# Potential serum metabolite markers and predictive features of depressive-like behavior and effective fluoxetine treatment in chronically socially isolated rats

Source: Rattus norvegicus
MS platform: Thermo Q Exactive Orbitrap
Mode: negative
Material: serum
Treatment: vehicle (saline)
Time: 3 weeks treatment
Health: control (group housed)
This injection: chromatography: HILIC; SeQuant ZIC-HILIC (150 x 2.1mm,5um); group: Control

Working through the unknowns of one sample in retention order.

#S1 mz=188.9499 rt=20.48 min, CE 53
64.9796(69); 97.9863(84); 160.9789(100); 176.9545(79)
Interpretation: Likely inorganic or metal-containing ion. Confidence 0.65. The spectrum may be mixed.

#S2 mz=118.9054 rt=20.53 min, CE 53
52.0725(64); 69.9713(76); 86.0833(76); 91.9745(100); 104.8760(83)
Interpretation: Likely inorganic or metal-containing ion. Confidence 0.65.

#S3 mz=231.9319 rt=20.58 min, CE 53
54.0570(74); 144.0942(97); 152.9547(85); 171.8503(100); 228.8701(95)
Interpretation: Likely inorganic or metal-containing ion. Confidence 0.65.

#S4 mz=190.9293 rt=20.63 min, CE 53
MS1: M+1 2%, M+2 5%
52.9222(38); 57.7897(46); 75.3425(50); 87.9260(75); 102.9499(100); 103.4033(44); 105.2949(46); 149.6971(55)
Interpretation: Likely inorganic or metal-containing ion. This scan alone may not settle the call. Confidence 0.78.

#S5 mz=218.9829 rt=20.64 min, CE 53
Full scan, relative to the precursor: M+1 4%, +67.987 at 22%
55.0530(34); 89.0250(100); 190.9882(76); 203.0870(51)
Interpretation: Likely inorganic or metal-containing ion. This scan alone may not settle the call. Confidence 0.78.

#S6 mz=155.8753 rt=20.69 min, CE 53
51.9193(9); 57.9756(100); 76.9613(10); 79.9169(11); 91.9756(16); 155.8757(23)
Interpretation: Likely inorganic or metal-containing ion. Confidence 0.65.

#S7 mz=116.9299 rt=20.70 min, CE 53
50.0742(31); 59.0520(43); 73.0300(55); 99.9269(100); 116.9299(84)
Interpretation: Likely inorganic or metal-containing ion. This scan alone may not settle the call. Confidence 0.78. The spectrum may be mixed.

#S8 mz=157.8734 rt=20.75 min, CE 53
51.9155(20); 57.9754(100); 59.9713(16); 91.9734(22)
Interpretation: Likely inorganic or metal-containing ion. This scan alone may not settle the call. Confidence 0.78.
